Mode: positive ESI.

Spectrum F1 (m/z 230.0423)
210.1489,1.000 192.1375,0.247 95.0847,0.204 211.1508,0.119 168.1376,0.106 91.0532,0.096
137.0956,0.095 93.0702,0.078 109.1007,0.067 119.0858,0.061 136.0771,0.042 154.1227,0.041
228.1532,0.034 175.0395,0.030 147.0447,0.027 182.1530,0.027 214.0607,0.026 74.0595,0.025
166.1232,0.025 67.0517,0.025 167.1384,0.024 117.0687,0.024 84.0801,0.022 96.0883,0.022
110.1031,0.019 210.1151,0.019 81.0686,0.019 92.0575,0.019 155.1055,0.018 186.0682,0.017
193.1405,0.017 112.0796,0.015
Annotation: Ion formula probably C10H9NNaO4+. This ion alone may not settle the call. Some main peaks are unassigned, so the spectrum may be mixed. Observed at 1.5 min.

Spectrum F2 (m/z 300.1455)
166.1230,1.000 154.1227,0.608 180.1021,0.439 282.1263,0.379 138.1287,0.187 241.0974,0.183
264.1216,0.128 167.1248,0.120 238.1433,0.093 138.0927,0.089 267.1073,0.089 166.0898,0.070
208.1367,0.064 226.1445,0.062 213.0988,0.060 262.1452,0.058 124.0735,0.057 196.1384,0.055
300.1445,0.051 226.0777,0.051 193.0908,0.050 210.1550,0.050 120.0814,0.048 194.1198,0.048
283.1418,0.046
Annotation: Mass differences fit 2 H2O to 264.1216. By mass alone: 138.1287 C9H16N+. Observed at 3.4 min.

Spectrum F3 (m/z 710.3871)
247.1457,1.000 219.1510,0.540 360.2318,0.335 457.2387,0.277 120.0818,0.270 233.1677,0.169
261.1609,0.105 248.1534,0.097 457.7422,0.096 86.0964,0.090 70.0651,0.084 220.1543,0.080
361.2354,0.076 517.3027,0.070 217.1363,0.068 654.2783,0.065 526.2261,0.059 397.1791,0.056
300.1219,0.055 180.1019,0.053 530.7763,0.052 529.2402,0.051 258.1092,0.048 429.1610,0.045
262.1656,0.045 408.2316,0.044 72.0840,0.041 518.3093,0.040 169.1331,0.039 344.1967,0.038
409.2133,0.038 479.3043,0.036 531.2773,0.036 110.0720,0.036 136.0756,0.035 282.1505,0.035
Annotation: By mass alone: 86.0964 C5H12N+, 70.0651 C4H8N+. Observed at 3.7 min.

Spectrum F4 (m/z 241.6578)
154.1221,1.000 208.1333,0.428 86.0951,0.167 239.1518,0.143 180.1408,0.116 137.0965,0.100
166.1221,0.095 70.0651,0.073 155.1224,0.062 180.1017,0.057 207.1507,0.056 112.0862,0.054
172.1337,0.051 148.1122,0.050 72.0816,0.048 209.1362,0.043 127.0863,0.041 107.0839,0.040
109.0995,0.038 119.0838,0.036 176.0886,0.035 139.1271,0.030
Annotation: No annotation. Observed at 2.5 min.

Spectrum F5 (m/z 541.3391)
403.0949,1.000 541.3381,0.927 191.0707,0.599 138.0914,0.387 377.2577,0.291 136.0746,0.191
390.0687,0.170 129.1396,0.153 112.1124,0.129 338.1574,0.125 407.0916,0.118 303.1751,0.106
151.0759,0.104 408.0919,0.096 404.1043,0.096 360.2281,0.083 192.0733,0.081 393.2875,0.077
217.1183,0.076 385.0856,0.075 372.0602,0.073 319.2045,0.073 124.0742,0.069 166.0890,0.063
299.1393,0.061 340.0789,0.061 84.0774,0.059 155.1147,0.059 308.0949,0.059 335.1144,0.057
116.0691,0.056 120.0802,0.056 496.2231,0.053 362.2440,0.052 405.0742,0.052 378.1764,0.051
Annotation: By mass alone: 129.1396 C7H17N2+, 116.0691 C5H10NO2+, 112.1124 C7H14N+. Observed at 2.8 min.

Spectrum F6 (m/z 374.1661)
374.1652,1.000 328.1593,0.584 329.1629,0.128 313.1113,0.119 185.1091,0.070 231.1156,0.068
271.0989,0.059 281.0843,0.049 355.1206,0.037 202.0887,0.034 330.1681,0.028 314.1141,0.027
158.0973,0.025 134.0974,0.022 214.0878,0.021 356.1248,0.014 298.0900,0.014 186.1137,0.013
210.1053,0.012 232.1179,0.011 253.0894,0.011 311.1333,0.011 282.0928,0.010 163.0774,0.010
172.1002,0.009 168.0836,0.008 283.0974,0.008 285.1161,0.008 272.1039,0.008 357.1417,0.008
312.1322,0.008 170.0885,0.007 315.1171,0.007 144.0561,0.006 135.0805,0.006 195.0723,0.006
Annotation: Mass differences fit CH2O2 to 328.1593. Formula candidates: C20H25ClN3O2+ (82% of fragment height). Observed at 3.8 min.

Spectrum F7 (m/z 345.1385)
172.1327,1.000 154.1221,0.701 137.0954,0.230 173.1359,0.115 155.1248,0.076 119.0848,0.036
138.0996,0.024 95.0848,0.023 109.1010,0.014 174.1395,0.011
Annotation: Formula candidates: C17H21N4O2S+ (88% of fragment height). If right, neutral C17H20N4O2S, [M+H]+. Assuming C17H21N4O2S+: peaks explained: 154.1221 C9H16NO+, 137.0954 C9H13O+. Observed at 0.8 min.

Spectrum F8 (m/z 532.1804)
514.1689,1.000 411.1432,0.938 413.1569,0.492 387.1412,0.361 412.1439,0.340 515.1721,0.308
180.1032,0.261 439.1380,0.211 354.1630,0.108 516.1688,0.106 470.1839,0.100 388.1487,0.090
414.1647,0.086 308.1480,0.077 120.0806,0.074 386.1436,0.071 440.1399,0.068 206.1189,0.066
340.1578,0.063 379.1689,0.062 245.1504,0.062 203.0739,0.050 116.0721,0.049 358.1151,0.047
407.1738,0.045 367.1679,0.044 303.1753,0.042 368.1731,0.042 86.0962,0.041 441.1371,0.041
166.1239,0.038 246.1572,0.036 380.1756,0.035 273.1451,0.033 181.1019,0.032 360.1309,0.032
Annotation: Mass differences fit H2O to 514.1689. By mass alone: 120.0806 C8H10N+. Formula candidates: C30H30NO6S+ (93% of fragment height). Observed at 3.4 min.

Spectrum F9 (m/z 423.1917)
423.1900,1.000(C22H28N2NaO5+ (precursor)) 140.0686,0.450(C5H11NNaO2+) 120.0823,0.146 154.1204,0.099(C7H17NNaO+) 421.1935,0.070 84.0796,0.054(C5H10N+)
250.1441,0.047(C14H20NO3+ (C8H8NNaO2 lost)) 148.0771,0.047 180.0990,0.044(C8H15NNaO2+) 166.1237,0.043 110.0984,0.042 134.0955,0.041(C9H12N+)
337.2158,0.036 160.0799,0.034 167.1229,0.033 192.0691,0.033
Annotation: C22H28N2NaO5+; most likely C22H28N2O5 as [M+Na]+. No structure assigned. This ion alone may not settle the call. (p = 0.90). Observed at 3.3 min.

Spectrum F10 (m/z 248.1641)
162.0542,1.000(C9H8NO2+ (C6H14 lost)) 233.1411,0.443 248.1656,0.437(C15H22NO2+ (precursor)) 186.0910,0.282(C12H12NO+ (C3H10O lost)) 202.0186,0.220 144.0427,0.189
214.1219,0.173(C14H16NO+ (CH6O lost)) 200.0028,0.152 220.0289,0.119 234.1453,0.103 246.0092,0.099 163.0568,0.094
192.0311,0.093 210.0444,0.087 184.0063,0.084 174.0242,0.080 116.0499,0.075(C8H6N+ (C7H16O2 lost)) 206.0146,0.066
190.0172,0.063 236.0242,0.057 215.1284,0.053 218.0139,0.052 224.0197,0.046 238.0391,0.042
187.0939,0.041 134.0582,0.032 216.1424,0.031 239.0421,0.031 137.0419,0.030 208.0268,0.030
203.0173,0.029 171.0031,0.028 165.0089,0.025
Annotation: Ion formula probably C15H22NO2+. (p = 0.79). Observed at 1.4 min.

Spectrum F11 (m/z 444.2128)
136.0748,1.000(C8H10NO+) 235.1430,0.211(C13H19N2O2+) 345.1465,0.101 84.0809,0.072(C5H10N+) 236.1443,0.072 206.0809,0.056(C11H12NO3+)
137.0770,0.055 72.0795,0.052(C4H10N+) 116.0695,0.051(C5H10NO2+) 165.0547,0.049(C9H9O3+) 70.0651,0.047(C4H8N+) 154.1228,0.045(C9H16NO+)
229.1183,0.045(C10H17N2O4+) 151.1210,0.043(C9H15N2+)
Annotation: [M+H]+ of C23H29N3O6; a weak lead is Val-Tyr-Tyr, CC(C)C(N)C(=O)NC(Cc1ccc(O)cc1)C(=O)NC(Cc1ccc(O)cc1)C(=O)O or something close to it. (p = 0.52). Observed at 2.5 min.
Structure candidates for C23H29N3O6 [M+H]+, most likely first: Val-Tyr-Tyr, CC(C)C(N)C(=O)NC(Cc1ccc(O)cc1)C(=O)NC(Cc1ccc(O)cc1)C(=O)O, p=52% | Tyr-Val-Tyr, CC(C)C(NC(=O)C(N)Cc1ccc(O)cc1)C(=O)NC(Cc1ccc(O)cc1)C(=O)O, p=4% | other, p=44%

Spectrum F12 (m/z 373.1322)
137.0604,1.000(C8H9O2+) 327.1258,0.336 191.0704,0.250(C11H11O3+ (C9H10O4 lost)) 219.0683,0.245 285.1145,0.205 203.0720,0.114
138.0630,0.111 337.1102,0.105 309.1153,0.089 122.0364,0.084 328.1299,0.081 124.0770,0.076
295.1001,0.071 322.0915,0.069 225.0925,0.068 166.0875,0.064 355.1266,0.063 267.1049,0.061
166.1241,0.054 254.0939,0.053 220.0713,0.052 249.0952,0.050 177.0547,0.047(C10H9O3+ (C10H12O4 lost)) 105.0705,0.046(C8H9+)
296.1026,0.046 221.0674,0.043 237.0775,0.039 239.1132,0.038 188.0492,0.037 161.0611,0.036
323.0850,0.034 253.0881,0.033 250.1357,0.033 154.1250,0.032 329.1303,0.032 123.0396,0.030
Annotation: Ion formula probably C20H21O7+. A better scan would help confirm this. (p = 0.83). Observed at 3.7 min.

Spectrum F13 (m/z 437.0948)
230.0418,1.000(C10H9NNaO4+) 231.0453,0.148 162.0546,0.145(C9H8NO2+) 286.1651,0.112 250.1446,0.070 418.2041,0.065
304.1725,0.045 166.1219,0.039 268.1545,0.037 154.1227,0.031 264.0180,0.028 232.0498,0.027
282.0272,0.021 287.1672,0.020 202.0181,0.019 269.1582,0.019 232.1313,0.018 246.0101,0.018
419.2110,0.017 365.0762,0.016 163.0592,0.016 251.1458,0.015 196.1317,0.014 174.0215,0.013
136.0737,0.012
Annotation: Ion formula probably C20H18N2NaO8+. (p = 0.87). Observed at 1.4 min.

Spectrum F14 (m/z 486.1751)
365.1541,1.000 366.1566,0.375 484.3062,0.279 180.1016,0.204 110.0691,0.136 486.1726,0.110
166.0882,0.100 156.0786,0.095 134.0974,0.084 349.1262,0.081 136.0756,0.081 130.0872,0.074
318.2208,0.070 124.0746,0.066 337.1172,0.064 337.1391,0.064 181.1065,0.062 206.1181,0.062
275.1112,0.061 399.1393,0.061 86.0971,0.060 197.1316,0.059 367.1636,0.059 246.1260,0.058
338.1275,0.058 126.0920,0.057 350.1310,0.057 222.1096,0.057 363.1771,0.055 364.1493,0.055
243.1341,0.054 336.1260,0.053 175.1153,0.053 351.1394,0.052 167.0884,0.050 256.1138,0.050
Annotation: By mass alone: 130.0872 C6H12NO2+, 126.0920 C7H12NO+, 86.0971 C5H12N+. Observed at 3.6 min.

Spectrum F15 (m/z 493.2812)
265.0855,1.000(C17H13O3+) 493.2829,0.952(C28H37N4O4+ (precursor)) 155.1181,0.329(C8H15N2O+) 188.0723,0.268 251.0720,0.223 159.1124,0.221(C7H15N2O2+)
464.2553,0.217(C27H34N3O4+ (CH3N lost)) 229.2038,0.203 187.1087,0.156(C8H15N2O3+) 266.0900,0.147 279.1353,0.123 120.0583,0.119
205.0989,0.117(C16H13+) 129.1377,0.115(C7H17N2+) 214.1903,0.108(C11H24N3O+) 86.0959,0.102(C5H12N+) 322.1448,0.096(C20H20NO3+ (C8H17N3O lost)) 450.2369,0.095(C26H32N3O4+ (C2H5N lost))
280.0975,0.087(C17H14NO3+) 130.0864,0.082(C6H12NO2+) 306.1476,0.078(C20H20NO2+ (C8H17N3O2 lost)) 110.0717,0.078(C5H8N3+) 253.0835,0.075 124.0752,0.075(C7H10NO+)
180.1016,0.069(C10H14NO2+) 136.0753,0.068(C8H10NO+) 348.1611,0.066 120.0799,0.066(C8H10N+) 238.1311,0.065 119.0501,0.064(C8H7O+)
189.0690,0.060(C15H9+) 419.1935,0.058(C25H27N2O4+ (C3H10N2 lost)) 288.1361,0.055(C20H18NO+) 260.1325,0.052 147.0412,0.052 476.2419,0.051
Annotation: [M+H]+ of C28H36N4O4; a weak lead is O=C1C2c3cc(ccc3OC2c2ccc(O)cc2)C2CC(O)=NCCCN1CCCCNCCCN2 or something close to it. A better scan would help confirm this. (p = 0.51). Observed at 3.0 min.
Structure candidates for C28H36N4O4 [M+H]+, most likely first: O=C1C2c3cc(ccc3OC2c2ccc(O)cc2)C2CC(O)=NCCCN1CCCCNCCCN2, p=31% | O=C1CC2NCCCNCCCCN(CCCN1)C(=O)C=Cc1ccc(O)c(c1)Oc1ccc2cc1, p=11% | O=C1CC2NCCCNCCCCN(CCCN1)C(=O)C1c3c(cccc32)OC1c1ccc(O)cc1, p=10% | O=C1CC2NCCCCNCCCN(CCCN1)C(=O)C1c3cc2ccc3OC1c1ccc(O)cc1, p=5% | other, p=43%

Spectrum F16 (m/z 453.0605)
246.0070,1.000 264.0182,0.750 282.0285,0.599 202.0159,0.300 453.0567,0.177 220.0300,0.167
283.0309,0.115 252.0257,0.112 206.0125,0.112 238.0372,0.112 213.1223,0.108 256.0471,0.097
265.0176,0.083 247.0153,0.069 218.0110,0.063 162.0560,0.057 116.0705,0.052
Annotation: By mass alone: 116.0705 C5H10NO2+. Formula candidates: C18H17N2O10S+ (97% of fragment height). Observed at 1.4 min.

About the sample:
Organism: Homo sapiens
Mass spectrometer: maXis
Preparation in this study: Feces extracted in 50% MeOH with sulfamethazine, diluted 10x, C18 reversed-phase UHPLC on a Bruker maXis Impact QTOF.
This injection: material: feces; extract: 50% methanol; method: C18 RP-UHPLC, Bruker maXis Impact; clinical group: HIV infection with opioid and methamphetamine addiction; treatment: no buffer
Project: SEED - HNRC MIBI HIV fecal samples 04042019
